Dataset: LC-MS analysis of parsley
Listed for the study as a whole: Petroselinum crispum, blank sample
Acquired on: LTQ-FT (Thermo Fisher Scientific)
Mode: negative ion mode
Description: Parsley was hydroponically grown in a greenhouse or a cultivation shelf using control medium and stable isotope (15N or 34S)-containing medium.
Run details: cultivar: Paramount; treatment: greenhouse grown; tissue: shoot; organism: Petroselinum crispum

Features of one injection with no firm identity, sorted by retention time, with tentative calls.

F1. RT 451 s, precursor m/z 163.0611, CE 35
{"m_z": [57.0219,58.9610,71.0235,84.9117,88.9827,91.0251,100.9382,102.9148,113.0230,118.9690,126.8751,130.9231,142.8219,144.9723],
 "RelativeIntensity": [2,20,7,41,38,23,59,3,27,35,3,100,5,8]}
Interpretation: Best ion formula, uncertain: C6H11O5-. Much of the strong signal is not assigned to this ion.

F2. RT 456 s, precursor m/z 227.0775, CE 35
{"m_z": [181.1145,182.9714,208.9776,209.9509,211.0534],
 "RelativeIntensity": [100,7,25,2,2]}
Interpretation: Best ion formula, uncertain: C7H15O8-. Another ion of the same compound would help confirm this. Much of the strong signal is not assigned to this ion.

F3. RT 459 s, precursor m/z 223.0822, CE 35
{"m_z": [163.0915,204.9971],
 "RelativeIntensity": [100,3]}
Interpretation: Best ion formula, uncertain: C8H15O7-. Another ion of the same compound would help confirm this. Much of the strong signal is not assigned to this ion.

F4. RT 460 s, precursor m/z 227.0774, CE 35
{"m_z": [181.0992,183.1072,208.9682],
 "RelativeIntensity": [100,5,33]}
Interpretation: Best ion formula, uncertain: C7H15O8-. Another ion of the same compound would help confirm this. Much of the strong signal is not assigned to this ion.

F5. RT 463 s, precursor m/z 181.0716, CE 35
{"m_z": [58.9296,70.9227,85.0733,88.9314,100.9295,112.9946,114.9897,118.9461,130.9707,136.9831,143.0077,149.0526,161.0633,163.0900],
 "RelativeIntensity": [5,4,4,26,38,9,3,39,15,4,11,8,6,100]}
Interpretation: Best ion formula, uncertain: C6H13O6-. A better scan would help confirm this. Much of the strong signal is not assigned to this ion.

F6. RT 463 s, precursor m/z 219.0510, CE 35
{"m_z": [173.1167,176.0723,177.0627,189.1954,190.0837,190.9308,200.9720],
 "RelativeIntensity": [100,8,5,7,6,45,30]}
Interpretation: Best ion formula, uncertain: C8H11O7-. A better scan would help confirm this. Much of the strong signal is not assigned to this ion.

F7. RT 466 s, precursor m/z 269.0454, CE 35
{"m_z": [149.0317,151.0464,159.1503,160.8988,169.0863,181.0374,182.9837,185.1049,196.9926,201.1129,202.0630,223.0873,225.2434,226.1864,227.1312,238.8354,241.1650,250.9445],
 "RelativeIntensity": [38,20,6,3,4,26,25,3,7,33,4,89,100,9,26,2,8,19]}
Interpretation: Best ion formula, uncertain: C15H9O5-. A better scan would help confirm this. Much of the strong signal is not assigned to this ion.

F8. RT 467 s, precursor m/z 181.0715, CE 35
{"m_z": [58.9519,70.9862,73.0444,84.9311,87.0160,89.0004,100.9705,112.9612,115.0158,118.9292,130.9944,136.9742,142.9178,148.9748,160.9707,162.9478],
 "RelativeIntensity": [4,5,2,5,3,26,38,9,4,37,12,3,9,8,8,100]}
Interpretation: Best ion formula, uncertain: C6H13O6-. Much of the strong signal is not assigned to this ion.
